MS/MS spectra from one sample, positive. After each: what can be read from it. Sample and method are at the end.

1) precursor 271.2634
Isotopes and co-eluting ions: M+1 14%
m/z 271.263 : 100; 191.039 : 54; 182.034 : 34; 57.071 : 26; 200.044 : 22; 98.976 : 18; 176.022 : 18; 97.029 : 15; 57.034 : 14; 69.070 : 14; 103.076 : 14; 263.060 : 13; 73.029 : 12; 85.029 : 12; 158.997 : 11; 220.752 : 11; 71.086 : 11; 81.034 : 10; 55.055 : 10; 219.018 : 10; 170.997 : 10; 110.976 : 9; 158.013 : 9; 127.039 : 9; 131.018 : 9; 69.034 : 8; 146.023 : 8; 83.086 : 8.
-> Fragments with one fitting formula: 103.076 C5H11O2+, 83.086 C6H11+, 73.029 C3H5O2+, 71.086 C5H11+, 69.070 C5H9+, 69.034 C4H5O+, 57.071 C4H9+, 57.034 C3H5O+, 55.055 C4H7+. No confident formula. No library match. Elutes at 2.2 min. Collision energy 40.

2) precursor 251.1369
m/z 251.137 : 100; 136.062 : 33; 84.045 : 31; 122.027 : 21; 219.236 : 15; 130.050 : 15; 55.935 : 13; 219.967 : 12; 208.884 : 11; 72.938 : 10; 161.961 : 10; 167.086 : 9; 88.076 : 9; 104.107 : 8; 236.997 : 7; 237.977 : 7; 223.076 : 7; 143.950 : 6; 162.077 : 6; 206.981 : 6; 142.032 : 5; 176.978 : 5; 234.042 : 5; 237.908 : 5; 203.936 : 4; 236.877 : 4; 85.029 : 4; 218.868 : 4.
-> The ion is C11H20N2NaO3+. This ion alone may not settle the call. The spectrum may be mixed. Elutes at 2.2 min. Collision energy 40.

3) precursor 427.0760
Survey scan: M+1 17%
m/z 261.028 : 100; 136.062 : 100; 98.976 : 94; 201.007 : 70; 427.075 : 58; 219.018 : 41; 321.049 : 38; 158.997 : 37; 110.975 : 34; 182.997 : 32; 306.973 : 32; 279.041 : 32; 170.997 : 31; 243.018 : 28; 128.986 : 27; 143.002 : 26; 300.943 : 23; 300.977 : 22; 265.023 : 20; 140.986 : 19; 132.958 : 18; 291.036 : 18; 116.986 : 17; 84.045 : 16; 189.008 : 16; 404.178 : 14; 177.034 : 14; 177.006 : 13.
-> Losses from the precursor: C6H10O5 to 265.023. Fragments with one fitting formula: 84.045 C4H6NO+. Often a marker: 84.045 (glutamate or glutamine fragment); isomers are possible. No confident formula. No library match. Elutes at 2.2 min. Collision energy 40.

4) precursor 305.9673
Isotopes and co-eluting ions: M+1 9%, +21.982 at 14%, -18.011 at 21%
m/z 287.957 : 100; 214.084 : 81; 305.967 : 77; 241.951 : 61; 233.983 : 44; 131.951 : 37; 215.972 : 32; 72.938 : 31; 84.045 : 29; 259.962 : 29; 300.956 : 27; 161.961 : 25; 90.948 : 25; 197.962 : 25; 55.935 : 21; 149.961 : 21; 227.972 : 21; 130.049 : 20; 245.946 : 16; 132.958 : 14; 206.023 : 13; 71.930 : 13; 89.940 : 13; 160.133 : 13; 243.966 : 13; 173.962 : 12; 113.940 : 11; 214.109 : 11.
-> Likely inorganic or metal-containing ion. Elutes at 2.2 min. Collision energy 40.

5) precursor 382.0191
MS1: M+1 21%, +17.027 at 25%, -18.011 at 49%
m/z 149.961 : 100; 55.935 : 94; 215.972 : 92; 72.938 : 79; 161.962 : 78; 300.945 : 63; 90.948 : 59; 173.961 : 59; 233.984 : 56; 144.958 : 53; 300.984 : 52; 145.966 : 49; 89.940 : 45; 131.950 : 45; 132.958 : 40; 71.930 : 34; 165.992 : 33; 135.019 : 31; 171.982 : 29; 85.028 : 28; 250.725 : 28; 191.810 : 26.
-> Likely inorganic or metal-containing ion. Elutes at 2.2 min. Collision energy 40.

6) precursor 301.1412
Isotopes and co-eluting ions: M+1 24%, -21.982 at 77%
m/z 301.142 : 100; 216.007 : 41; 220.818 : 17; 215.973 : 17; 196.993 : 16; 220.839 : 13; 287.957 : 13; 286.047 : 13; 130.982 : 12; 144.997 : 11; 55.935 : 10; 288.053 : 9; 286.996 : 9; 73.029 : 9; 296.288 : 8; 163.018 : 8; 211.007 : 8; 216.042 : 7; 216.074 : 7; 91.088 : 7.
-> Best ion formula, uncertain: C16H22NaO4+. This ion alone may not settle the call. Elutes at 2.2 min. Collision energy 40.

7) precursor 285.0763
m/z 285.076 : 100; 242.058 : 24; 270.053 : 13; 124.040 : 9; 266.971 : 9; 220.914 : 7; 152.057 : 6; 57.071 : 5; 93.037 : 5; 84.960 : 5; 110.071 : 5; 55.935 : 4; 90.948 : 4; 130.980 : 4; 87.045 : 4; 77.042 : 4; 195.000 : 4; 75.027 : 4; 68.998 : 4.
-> Best ion formula, uncertain: C16H13O5+. Elutes at 2.2 min. Collision energy 40.

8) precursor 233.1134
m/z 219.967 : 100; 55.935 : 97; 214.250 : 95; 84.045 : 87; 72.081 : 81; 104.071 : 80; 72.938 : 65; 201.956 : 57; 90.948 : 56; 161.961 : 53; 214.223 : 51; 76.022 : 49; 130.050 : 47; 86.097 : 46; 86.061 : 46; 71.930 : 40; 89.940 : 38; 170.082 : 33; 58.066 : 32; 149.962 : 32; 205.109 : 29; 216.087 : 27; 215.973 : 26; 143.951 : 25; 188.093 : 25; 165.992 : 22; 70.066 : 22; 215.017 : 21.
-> Best ion formula, uncertain: C9H17N2O5+. A better scan would help confirm this. Some main peaks are unassigned, so the spectrum may be mixed. The spectrum may be mixed. Elutes at 2.2 min. Collision energy 40.

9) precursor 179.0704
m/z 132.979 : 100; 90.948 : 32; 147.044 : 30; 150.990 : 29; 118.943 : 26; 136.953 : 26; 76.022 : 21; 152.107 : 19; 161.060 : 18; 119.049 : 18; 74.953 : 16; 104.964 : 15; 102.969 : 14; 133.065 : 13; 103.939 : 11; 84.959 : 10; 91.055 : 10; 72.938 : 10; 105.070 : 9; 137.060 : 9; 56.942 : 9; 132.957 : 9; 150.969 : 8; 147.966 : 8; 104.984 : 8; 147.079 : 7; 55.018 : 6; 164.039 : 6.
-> Fragments with one fitting formula: 105.070 C8H9+, 91.055 C7H7+, 55.018 C3H3O+. No confident formula. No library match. The spectrum may be mixed. Elutes at 2.2 min. Collision energy 40.

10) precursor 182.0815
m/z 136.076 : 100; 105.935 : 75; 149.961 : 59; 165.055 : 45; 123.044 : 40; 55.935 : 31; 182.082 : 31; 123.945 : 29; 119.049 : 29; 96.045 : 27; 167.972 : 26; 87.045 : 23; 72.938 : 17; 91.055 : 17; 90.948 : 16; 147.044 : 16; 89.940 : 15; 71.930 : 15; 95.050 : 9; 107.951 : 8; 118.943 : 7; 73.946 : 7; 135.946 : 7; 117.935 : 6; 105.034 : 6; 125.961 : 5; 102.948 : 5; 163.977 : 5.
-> [M+H]+ of C9H11NO3; best candidate, uncertain: Tyrosine, NC(Cc1ccc(O)cc1)C(=O)O. Likely class: Carboxylic acids and derivatives. The spectrum may be mixed. Elutes at 2.2 min. Collision energy 40.
Chance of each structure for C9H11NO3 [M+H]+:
Tyrosine, NC(Cc1ccc(O)cc1)C(=O)O (69%)
none of these (31%)
Peak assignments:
m/z 87.045 C4H7O2+ (loss of C5H5NO)
m/z 91.055 C7H7+ (loss of C2H5NO3)
m/z 95.050 C6H7O+ (loss of C3H5NO2)
m/z 96.045 C5H6NO+ (loss of C4H6O2)
m/z 105.034 C7H5O+ (loss of C2H7NO2)
m/z 119.049 C8H7O+ (loss of CH5NO2)
m/z 123.044 C7H7O2+ (loss of C2H5NO)
m/z 136.076 C8H10NO+ (loss of CH2O2)
m/z 147.044 C9H7O2+ (loss of H2O + NH3)
m/z 165.055 C9H9O3+ (loss of NH3)
m/z 182.082 C9H12NO3+ (precursor)

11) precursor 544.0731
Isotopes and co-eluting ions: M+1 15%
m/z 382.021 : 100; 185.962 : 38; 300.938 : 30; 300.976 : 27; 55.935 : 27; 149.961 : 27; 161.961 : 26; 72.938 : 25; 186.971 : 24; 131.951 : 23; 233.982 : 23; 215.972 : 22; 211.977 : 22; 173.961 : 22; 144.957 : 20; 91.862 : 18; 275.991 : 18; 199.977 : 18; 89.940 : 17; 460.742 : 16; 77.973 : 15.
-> Likely inorganic or metal-containing ion. Elutes at 2.2 min. Collision energy 40.

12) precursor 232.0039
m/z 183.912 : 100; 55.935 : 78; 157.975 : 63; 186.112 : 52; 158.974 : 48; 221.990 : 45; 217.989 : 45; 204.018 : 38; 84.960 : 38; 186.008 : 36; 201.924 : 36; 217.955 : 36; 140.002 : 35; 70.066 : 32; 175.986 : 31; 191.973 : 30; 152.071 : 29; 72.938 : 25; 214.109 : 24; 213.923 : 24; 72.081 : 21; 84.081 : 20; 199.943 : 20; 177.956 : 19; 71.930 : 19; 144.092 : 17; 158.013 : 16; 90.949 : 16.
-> Likely inorganic or metal-containing ion. The spectrum may be mixed. Elutes at 2.2 min. Collision energy 40.

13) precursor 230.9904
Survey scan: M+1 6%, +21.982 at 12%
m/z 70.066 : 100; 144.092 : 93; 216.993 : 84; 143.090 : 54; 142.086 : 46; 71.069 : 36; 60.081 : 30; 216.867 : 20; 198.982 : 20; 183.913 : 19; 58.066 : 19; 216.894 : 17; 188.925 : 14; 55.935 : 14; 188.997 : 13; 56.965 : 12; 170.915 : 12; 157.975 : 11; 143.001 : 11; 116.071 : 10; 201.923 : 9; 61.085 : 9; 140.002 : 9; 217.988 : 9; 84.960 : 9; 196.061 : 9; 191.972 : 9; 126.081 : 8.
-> No confident formula. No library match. Elutes at 2.2 min. Collision energy 40.

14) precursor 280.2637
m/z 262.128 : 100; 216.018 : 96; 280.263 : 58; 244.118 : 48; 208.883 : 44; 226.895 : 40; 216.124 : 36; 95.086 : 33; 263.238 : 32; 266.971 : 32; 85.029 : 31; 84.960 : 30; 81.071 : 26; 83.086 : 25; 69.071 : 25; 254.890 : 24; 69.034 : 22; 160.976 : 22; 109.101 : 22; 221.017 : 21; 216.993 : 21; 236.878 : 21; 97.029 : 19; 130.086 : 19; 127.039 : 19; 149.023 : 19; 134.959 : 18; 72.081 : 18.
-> Losses from the precursor: NH3 to 263.238. Fragments with one fitting formula: 109.101 C8H13+, 95.086 C7H11+, 83.086 C6H11+, 81.071 C6H9+, 72.081 C4H10N+, 69.071 C5H9+, 69.034 C4H5O+. No confident formula. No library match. The spectrum may be mixed. Elutes at 2.2 min. Collision energy 40.

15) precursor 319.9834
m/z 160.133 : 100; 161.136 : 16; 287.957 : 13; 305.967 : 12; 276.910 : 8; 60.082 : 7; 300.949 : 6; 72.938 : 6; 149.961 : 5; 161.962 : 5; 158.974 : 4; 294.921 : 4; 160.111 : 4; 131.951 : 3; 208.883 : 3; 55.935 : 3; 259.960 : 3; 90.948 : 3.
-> Likely inorganic or metal-containing ion. The spectrum may be mixed. Elutes at 2.2 min. Collision energy 40.

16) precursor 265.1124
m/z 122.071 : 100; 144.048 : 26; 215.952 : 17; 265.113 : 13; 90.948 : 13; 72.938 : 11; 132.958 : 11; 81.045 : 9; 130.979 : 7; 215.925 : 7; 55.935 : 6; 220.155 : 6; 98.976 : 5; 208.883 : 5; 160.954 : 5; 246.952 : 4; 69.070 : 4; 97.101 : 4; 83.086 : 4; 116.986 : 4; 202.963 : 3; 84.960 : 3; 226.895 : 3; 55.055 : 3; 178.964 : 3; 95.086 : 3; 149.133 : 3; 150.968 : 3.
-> Best ion formula, uncertain: C12H17N4OS+. Likely class: Diazines. The spectrum may be mixed. Elutes at 2.2 min. Collision energy 40.
Peak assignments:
m/z 69.070 C5H9+ (loss of C7H8N4OS)
m/z 81.045 C4H5N2+ (loss of C8H12N2OS)
m/z 97.101 C7H13+ (loss of C5H4N4OS)
m/z 122.071 C6H8N3+ (loss of C6H9NOS)
m/z 144.048 C6H10NOS+ (loss of C6H7N3)
m/z 265.113 C12H17N4OS+ (precursor)

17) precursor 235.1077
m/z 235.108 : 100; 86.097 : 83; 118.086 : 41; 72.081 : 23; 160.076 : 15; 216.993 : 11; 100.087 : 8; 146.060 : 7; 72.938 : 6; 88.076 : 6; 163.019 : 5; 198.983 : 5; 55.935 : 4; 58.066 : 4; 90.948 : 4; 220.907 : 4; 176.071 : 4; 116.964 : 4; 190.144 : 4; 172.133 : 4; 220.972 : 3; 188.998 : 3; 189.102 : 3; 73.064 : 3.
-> Best ion formula, uncertain: C12H15N2O3+. The spectrum may be mixed. Elutes at 2.2 min. Collision energy 40.

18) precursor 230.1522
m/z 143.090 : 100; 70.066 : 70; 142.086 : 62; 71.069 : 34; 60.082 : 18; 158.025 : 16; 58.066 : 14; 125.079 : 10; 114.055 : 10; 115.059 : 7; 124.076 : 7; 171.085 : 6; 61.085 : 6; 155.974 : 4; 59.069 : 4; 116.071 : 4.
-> Fragments with one fitting formula: 114.055 C5H8NO2+, 70.066 C4H8N+, 60.082 C3H10N+, 58.066 C3H8N+. Often a marker: 70.066 (proline immonium); isomers are possible. No confident formula. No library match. The spectrum may be mixed. Elutes at 2.2 min. Collision energy 40.

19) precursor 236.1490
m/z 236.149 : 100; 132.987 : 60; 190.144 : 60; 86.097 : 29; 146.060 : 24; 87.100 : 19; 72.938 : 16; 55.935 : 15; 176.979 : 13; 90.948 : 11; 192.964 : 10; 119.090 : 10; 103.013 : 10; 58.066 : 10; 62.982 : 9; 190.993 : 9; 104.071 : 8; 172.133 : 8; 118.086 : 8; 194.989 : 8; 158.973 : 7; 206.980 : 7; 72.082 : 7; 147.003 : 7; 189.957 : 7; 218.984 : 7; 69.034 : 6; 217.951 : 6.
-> Best ion formula, uncertain: C10H22NO5+. Elutes at 2.2 min. Collision energy 40.

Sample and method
Organism or sample type: Triticum aestivum
MS platform: Thermo Q Exactive HF-X Orbitrap
Material: grain
Method: positive polarity, C18
Extract: 80% methanol
Strain: Zhoumai 22
Sample: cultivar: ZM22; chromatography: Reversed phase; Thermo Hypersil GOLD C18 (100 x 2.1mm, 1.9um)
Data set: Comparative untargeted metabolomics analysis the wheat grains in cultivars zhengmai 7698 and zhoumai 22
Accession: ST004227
